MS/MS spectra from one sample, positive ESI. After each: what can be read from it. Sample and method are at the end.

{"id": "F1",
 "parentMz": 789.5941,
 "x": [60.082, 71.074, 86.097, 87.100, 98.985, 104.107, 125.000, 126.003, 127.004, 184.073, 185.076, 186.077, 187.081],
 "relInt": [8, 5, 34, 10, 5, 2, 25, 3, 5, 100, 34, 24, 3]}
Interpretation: Low-mass fragments fit 86.097 C5H12N+, 60.082 C3H10N+. The spectrum may be mixed. It comes off at 9.4 min. CE 40.

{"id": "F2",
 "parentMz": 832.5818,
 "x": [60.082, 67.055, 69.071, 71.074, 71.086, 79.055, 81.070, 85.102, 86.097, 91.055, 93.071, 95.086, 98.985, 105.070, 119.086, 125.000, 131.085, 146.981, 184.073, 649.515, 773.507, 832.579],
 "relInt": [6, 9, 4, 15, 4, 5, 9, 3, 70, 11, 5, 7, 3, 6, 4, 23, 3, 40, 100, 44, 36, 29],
 "annotation": ["C3H10N+", "C5H7+", "", "", "C5H11+", "C6H7+", "C6H9+", "", "C5H12N+", "C7H7+", "C7H9+", "C7H11+", "", "C8H9+", "C9H11+", "", "", "C2H5NaO4P+", "", "", "C43H75NaO8P+ loss of C3H9N", "C46H84NNaO8P+ precursor"]}
Interpretation: Tentative composition C46H84NNaO8P+. Class: Glycerophospholipids. Confidence 0.57. It comes off at 9.3 min. CE 40.

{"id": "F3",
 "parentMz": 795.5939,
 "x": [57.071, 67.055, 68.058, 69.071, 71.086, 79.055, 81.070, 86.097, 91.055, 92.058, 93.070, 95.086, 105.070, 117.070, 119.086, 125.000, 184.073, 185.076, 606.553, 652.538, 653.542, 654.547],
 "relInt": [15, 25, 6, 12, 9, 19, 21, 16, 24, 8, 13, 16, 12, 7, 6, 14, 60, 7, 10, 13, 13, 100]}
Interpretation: Low-mass fragments fit 119.086 C9H11+, 117.070 C9H9+, 105.070 C8H9+, 95.086 C7H11+, 93.070 C7H9+, 91.055 C7H7+, 86.097 C5H12N+, 81.070 C6H9+, 79.055 C6H7+, 71.086 C5H11+, 69.071 C5H9+, 67.055 C5H7+, 57.071 C4H9+. Often a marker: 91.055 (benzyl or tropylium); isomers are possible. The spectrum may be mixed. It comes off at 9.3 min. CE 40.

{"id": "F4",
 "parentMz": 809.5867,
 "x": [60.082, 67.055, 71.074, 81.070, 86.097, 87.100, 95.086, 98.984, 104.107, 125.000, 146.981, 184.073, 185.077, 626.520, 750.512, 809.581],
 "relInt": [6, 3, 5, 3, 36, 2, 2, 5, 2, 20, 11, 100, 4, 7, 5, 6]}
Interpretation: Low-mass fragments fit 86.097 C5H12N+, 60.082 C3H10N+. The spectrum may be mixed. It comes off at 9.4 min. CE 40.

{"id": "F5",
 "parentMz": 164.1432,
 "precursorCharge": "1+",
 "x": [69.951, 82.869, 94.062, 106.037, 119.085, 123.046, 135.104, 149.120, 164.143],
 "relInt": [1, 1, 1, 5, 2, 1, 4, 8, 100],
 "annotation": ["", "", "", "", "C9H11+ loss of C2H7N", "", "C9H13N+•", "C10H15N+•", "C11H18N+ precursor"]}
Interpretation: C11H18N+; most likely C11H17N as [M+H]+. No structure assigned. A better scan would help confirm this. Confidence 0.77. It comes off at 9.4 min. CE 40.
Candidates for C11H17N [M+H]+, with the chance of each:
  3,3-dimethyl-5,6,7,8-tetrahydro-2H-quinoline, CC1(C)C=C2CCCCC2=NC1 (11%)
  5-ethenyl-6-ethyl-N-methylcyclohexa-1,5-dien-1-amine, C=CC1=C(CC)C(NC)=CCC1 (6%)
  7-ethyl-N,N-dimethylcyclohepta-1,4,6-trien-1-amine, CCC1=CC=CCC=C1N(C)C (5%)
  2,4,6-triethylpyridine, CCc1cc(CC)nc(CC)c1 (4%)
  not listed (74%)

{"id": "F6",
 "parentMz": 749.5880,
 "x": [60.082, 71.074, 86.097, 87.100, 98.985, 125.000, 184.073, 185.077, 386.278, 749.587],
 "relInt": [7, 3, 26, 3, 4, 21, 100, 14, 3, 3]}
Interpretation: Probably PC 33:0, C41H82NO8P, as [M+H]+. The selected precursor is its M+1 isotope peak. Confidence 0.90. It comes off at 9.5 min. CE 40.

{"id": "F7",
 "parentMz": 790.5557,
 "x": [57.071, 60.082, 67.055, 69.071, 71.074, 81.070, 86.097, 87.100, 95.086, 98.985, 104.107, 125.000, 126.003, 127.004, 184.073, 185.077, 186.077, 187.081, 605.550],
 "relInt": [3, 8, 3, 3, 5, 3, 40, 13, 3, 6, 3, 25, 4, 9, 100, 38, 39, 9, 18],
 "annotation": ["", "C3H10N+", "", "", "", "", "C5H12N+", "", "", "H4O4P+", "", "C2H6O4P+", "", "", "", "", "C8H12NO4+", "", "C39H73O4+"]}
Interpretation: C42H81NO10P+; most likely C42H80NO10P as [M+H]+. No structure assigned. Confidence 0.86. The spectrum may be mixed. It comes off at 9.6 min. CE 40.

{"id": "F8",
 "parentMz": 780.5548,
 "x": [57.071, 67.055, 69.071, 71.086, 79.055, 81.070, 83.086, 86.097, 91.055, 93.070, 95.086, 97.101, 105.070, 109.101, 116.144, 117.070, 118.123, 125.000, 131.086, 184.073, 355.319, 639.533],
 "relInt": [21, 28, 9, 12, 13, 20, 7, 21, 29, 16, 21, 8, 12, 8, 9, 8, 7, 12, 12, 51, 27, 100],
 "annotation": ["C4H9+", "C5H7+", "C5H9+", "C5H11+", "C6H7+", "C6H9+", "C6H11+", "C5H12N+", "C7H7+", "C7H9+", "C7H11+", "C7H13+", "C8H9+", "C8H13+", "C7H18N+", "C9H9+", "C6H16NO+", "", "C10H11+", "", "", "C40H72NaO4+"]}
Interpretation: Tentative composition C42H80NNaO8P+. Another ion of the same compound would help confirm this. Confidence 0.79. It comes off at 9.4 min. CE 40.

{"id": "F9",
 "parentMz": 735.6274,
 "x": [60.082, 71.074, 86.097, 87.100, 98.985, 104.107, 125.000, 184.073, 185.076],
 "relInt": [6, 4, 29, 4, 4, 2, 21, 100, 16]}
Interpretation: Probably SM 36:0;O2, C41H85N2O6P, as [M+H]+. The selected precursor is its M+2 isotope peak. Confidence 0.80. The spectrum may be mixed. It comes off at 9.4 min. CE 40.

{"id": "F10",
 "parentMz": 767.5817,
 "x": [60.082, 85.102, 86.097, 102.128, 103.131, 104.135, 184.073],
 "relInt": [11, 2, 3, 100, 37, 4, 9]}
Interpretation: Low-mass fragments fit 102.128 C6H16N+, 60.082 C3H10N+. It comes off at 9.6 min. CE 40.

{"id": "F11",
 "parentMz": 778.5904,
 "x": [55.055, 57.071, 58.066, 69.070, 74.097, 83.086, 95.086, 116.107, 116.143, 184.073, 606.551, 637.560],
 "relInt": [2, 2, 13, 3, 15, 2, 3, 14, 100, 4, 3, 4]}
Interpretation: Low-mass fragments fit 116.143 C7H18N+, 74.097 C4H12N+, 58.066 C3H8N+. It comes off at 9.5 min. CE 40.

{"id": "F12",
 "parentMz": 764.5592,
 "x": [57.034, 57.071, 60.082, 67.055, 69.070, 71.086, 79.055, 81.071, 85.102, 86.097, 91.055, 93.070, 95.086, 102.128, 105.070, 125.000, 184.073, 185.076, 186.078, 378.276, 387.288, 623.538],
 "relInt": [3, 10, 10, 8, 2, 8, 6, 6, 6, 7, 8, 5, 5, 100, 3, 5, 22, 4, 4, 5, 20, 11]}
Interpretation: Low-mass fragments fit 102.128 C6H16N+, 91.055 C7H7+, 86.097 C5H12N+, 85.102 C6H13+, 81.071 C6H9+, 79.055 C6H7+, 71.086 C5H11+, 67.055 C5H7+, 60.082 C3H10N+, 57.071 C4H9+. The spectrum may be mixed. It comes off at 9.4 min. CE 40.

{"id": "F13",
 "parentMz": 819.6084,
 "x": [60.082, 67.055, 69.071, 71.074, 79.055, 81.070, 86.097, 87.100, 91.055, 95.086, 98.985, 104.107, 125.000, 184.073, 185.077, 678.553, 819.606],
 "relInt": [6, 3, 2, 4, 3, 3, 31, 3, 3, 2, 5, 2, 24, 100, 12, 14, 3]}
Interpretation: Probably PC O-40:7, C48H84NO7P, as [M+H]+. The selected precursor is its M+1 isotope peak. Confidence 0.85. The spectrum may be mixed. It comes off at 9.4 min. CE 40.

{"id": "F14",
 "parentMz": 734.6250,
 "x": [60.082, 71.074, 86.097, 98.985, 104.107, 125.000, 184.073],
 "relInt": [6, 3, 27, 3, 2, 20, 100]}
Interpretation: [M+H]+ of SM 36:0;O2, C41H85N2O6P. The selected precursor is its M+1 isotope peak. Confidence 0.93. The spectrum may be mixed. It comes off at 9.3 min. CE 40.

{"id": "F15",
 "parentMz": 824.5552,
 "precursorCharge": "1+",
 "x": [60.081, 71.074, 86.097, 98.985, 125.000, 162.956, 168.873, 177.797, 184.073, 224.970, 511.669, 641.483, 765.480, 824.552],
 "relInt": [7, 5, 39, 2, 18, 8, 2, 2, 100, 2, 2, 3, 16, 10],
 "annotation": ["C3H10N+", "", "C5H12N+", "", "", "", "", "", "", "", "", "", "", "C47H80NNaO7P+ precursor"]}
Interpretation: Tentative composition C47H80NNaO7P+. Class: Glycerophospholipids. Another ion of the same compound would help confirm this. Confidence 0.88. It comes off at 9.5 min. CE 40.

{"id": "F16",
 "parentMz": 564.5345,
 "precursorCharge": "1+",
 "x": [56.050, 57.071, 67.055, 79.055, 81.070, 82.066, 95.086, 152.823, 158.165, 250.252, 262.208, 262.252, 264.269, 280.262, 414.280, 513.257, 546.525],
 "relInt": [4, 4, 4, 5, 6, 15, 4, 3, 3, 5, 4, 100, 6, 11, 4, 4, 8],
 "annotation": ["", "", "", "C6H7+", "C6H9+", "C5H8N+", "C7H11+", "", "", "", "", "C18H32N+", "C18H34N+", "", "", "", "C36H68NO2+ loss of H2O"]}
Interpretation: A weak lead: Cer 36:2;O2, C36H69NO3, [M+H]+. Confidence 0.52. It comes off at 9.3 min. CE 40.

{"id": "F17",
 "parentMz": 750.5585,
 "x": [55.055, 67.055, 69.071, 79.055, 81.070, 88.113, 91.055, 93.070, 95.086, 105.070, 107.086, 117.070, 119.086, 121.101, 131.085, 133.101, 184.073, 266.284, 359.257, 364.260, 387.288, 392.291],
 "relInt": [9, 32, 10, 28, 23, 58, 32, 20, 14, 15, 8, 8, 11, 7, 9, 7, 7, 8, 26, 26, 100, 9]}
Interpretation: Low-mass fragments fit 133.101 C10H13+, 131.085 C10H11+, 121.101 C9H13+, 119.086 C9H11+, 117.070 C9H9+, 107.086 C8H11+, 105.070 C8H9+, 95.086 C7H11+, 93.070 C7H9+, 91.055 C7H7+, 88.113 C5H14N+, 81.070 C6H9+, 79.055 C6H7+, 69.071 C5H9+, 67.055 C5H7+, 55.055 C4H7+. Often a marker: 91.055 (benzyl or tropylium); isomers are possible. The spectrum may be mixed. It comes off at 9.4 min. CE 40.

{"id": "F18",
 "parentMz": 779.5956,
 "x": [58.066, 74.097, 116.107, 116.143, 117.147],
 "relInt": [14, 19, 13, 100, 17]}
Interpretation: Low-mass fragments fit 116.143 C7H18N+, 74.097 C4H12N+, 58.066 C3H8N+. It comes off at 9.5 min. CE 40.

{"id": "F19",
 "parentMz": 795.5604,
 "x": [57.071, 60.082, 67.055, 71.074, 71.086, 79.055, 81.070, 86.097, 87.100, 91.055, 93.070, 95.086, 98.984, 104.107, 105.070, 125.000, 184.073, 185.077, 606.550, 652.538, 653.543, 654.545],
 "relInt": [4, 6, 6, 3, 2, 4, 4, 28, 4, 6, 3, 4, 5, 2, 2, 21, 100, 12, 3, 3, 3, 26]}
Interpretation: Neutral losses: C2H8NO4P to 654.545. Low-mass fragments fit 91.055 C7H7+, 86.097 C5H12N+, 67.055 C5H7+, 60.082 C3H10N+. It comes off at 9.4 min. CE 40.

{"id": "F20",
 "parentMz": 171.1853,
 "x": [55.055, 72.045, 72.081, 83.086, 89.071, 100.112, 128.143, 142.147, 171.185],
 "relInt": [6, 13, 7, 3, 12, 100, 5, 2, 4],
 "annotation": ["C4H7+", "", "C4H10N+ loss of C6H13N", "", "", "C6H14N+ loss of C4H9N", "C8H18N+ loss of C2H5N", "", "C10H23N2+ precursor"]}
Interpretation: C10H23N2+; most likely C10H22N2 as [M+H]+. No structure assigned. Confidence 0.89. The spectrum may be mixed. It comes off at 9.3 min. CE 40.

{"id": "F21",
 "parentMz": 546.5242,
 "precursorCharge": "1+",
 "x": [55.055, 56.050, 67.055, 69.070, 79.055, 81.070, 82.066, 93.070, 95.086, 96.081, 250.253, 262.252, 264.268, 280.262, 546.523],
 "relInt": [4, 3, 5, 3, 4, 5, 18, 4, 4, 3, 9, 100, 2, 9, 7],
 "annotation": ["C4H7+", "", "C5H7+", "", "", "C6H9+", "C5H8N+", "C7H9+", "", "", "C17H32N+", "C18H32N+", "", "", "C36H68NO2+ precursor"]}
Interpretation: A weak lead: Cer 36:2;O2, C36H69NO3, [M+H-H2O]+. Confidence 0.68. It comes off at 9.3 min. CE 40.

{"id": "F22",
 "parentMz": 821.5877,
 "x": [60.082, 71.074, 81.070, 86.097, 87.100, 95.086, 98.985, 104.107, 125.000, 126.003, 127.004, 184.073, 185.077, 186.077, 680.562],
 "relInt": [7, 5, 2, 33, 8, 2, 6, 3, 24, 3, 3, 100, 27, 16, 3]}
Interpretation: Low-mass fragments fit 86.097 C5H12N+, 60.082 C3H10N+. The spectrum may be mixed. It comes off at 9.4 min. CE 40.

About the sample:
Species: Mus musculus
Instrument: Thermo Q Exactive Plus Orbitrap
Sample: genotype: Fgf21 floxed control (wild type); material: heart; time: 2 weeks post-surgery; method: positive ion mode, reversed phase C18; treatment: transverse aortic constriction; sample source: Heart
Dataset: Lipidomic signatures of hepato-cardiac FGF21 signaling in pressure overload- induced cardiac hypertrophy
